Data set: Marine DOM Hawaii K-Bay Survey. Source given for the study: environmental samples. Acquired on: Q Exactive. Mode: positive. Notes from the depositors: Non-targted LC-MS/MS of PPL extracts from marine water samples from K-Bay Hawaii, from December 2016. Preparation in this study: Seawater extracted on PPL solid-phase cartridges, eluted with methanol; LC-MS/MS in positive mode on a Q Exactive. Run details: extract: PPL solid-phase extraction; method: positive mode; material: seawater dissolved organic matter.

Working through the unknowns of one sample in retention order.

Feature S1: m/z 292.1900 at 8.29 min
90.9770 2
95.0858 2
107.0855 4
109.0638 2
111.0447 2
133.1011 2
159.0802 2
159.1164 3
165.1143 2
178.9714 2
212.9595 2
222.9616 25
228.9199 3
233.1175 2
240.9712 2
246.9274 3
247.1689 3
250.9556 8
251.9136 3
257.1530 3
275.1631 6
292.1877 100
Neutral losses: NH3 to 275.1631, H2O + NH3 to 257.1530, CH3NO to 247.1689. Small ions: 159.1164 C12H15+, 133.1011 C10H13+, 111.0447 C6H7O2+, 107.0855 C8H11+, 95.0858 C7H11+. No formula scored well. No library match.

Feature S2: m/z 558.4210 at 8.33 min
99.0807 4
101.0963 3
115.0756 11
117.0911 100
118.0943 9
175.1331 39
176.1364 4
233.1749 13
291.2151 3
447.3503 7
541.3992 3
Tentatively PPG (9), CC(O)COC(C)COC(C)COC(C)COC(C)COC(C)COC(C)COC(C)COC(C)CO (C27H56O10, [M+NH4]+). Likely class: Organooxygen compounds. Estimated probability 0.67.
Peaks:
99.0807: C6H11O+
115.0756: C6H11O2+
117.0911: C6H13O2+
175.1331: C9H19O3+
233.1749: C12H25O4+
Candidates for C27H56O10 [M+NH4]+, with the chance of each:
PPG (9), CC(O)COC(C)COC(C)COC(C)COC(C)COC(C)COC(C)COC(C)COC(C)CO (67%)
something else (33%)

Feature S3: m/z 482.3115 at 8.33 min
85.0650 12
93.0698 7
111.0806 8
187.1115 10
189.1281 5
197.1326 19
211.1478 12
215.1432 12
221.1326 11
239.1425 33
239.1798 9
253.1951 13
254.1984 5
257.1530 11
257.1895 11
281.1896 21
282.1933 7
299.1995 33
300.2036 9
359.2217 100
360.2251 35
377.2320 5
C26H44NO7+; most likely C26H40O7 as [M+NH4]+. No structure assigned. Some main peaks are unassigned, so the spectrum may be mixed.

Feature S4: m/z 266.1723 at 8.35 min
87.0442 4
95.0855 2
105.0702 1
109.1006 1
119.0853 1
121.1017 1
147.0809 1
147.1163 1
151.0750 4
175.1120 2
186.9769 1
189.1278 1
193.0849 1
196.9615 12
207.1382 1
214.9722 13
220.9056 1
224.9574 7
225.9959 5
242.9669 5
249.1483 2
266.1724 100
The ion is C13H25NNaO3+. Another ion of the same compound would help confirm this.

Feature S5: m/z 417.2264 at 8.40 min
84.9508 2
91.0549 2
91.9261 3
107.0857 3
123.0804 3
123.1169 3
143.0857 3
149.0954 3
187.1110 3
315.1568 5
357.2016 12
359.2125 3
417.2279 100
Tentative composition C24H33O6+.

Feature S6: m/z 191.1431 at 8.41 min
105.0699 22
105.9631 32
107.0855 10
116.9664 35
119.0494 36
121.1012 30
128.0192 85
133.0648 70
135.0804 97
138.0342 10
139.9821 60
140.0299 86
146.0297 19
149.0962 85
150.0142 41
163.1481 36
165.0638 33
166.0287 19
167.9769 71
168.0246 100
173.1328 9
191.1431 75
Tentative composition C13H19O+. Some main peaks are unassigned, so the spectrum may be mixed.

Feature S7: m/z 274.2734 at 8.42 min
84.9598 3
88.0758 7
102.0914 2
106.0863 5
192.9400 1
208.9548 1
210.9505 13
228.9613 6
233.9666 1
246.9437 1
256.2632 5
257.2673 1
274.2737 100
The ion is C16H36NO2+.

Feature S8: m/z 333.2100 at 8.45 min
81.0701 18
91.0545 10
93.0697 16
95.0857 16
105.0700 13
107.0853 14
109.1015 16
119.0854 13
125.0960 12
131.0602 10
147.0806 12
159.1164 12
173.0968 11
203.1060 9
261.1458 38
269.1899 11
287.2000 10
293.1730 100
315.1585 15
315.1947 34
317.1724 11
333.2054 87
Small ions: 159.1164 C12H15+, 131.0602 C8H7N2+, 125.0960 C8H13O+, 119.0854 C9H11+, 109.1015 C8H13+, 107.0853 C8H11+, 105.0700 C8H9+, 95.0857 C7H11+, 93.0697 C7H9+, 91.0545 C7H7+, 81.0701 C6H9+. No formula scored well. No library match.

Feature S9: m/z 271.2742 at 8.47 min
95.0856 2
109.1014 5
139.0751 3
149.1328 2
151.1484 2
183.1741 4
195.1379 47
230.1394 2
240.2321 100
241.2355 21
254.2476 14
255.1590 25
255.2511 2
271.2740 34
C16H35N2O+; most likely C16H34N2O as [M+H]+. No structure assigned. Estimated probability 0.99.
Peaks:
109.1014: C8H13+
183.1741: C12H23O+
240.2321: C15H30NO+
254.2476: C16H32NO+
271.2740: C16H35N2O+ precursor
Candidates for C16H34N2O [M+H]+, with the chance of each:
N-[3-(methylamino)propyl]dodecanamide, CCCCCCCCCCCC(=O)NCCCNC (16%)
N-(3-aminopropyl)-N-methyldodecanamide, CCCCCCCCCCCC(=O)N(C)CCCN (8%)
something else (76%)

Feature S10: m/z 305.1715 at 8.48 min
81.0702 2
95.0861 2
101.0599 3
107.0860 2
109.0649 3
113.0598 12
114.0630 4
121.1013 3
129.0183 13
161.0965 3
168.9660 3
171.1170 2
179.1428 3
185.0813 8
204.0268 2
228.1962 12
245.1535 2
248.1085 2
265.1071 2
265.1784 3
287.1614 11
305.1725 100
Tentative composition C16H26NaO4+. Estimated probability 0.71.
Peaks:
81.0702: C6H9+
95.0861: C7H11+
101.0599: C5H9O2+
107.0860: C8H11+
109.0649: C7H9O+
113.0598: C6H9O2+
121.1013: C9H13+
129.0183: C5H5O4+
161.0965: C11H13O+
171.1170: C13H15+
179.1428: C12H19O+
185.0813: C9H13O4+
245.1535: C16H21O2+
287.1614: C16H24NaO3+
305.1725: C16H26NaO4+ precursor

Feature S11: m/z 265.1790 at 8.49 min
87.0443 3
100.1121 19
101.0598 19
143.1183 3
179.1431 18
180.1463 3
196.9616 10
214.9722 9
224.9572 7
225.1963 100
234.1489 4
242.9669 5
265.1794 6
Small ions: 101.0598 C5H9O2+, 100.1121 C6H14N+. No formula scored well. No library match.

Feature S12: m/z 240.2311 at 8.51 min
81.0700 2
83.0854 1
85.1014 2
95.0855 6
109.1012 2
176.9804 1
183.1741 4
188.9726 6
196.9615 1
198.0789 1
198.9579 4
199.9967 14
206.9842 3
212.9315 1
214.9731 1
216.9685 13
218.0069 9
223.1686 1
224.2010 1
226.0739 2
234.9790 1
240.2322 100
Tentative composition C15H30NO+. A better scan would help confirm this.

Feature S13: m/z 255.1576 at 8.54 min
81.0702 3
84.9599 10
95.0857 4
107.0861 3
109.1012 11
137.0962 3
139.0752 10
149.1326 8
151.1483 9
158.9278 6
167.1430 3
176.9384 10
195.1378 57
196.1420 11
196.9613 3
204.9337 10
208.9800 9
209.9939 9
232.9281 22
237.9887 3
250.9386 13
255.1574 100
Neutral losses: C2H4O2 to 195.1378, C6H10O4 to 109.1012. Small ions: 151.1483 C11H19+, 149.1326 C11H17+, 109.1012 C8H13+, 95.0857 C7H11+, 81.0702 C6H9+. No formula scored well. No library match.

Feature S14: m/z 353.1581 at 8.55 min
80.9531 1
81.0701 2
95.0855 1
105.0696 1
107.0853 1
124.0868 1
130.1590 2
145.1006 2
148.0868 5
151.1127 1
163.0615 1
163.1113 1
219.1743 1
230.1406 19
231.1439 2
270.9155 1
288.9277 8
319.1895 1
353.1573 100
Small ions: 148.0868 C8H10N3+, 145.1006 C11H13+, 130.1590 C8H20N+, 124.0868 C6H10N3+, 107.0853 C8H11+, 105.0696 C8H9+, 95.0855 C7H11+, 81.0701 C6H9+. No formula scored well. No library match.

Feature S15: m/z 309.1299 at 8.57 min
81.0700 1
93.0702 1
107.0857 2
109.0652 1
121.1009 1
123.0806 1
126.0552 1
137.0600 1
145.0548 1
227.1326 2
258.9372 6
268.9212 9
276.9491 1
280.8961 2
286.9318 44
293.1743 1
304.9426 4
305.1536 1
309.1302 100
Tentative composition C14H22NaO6+. A better scan would help confirm this.
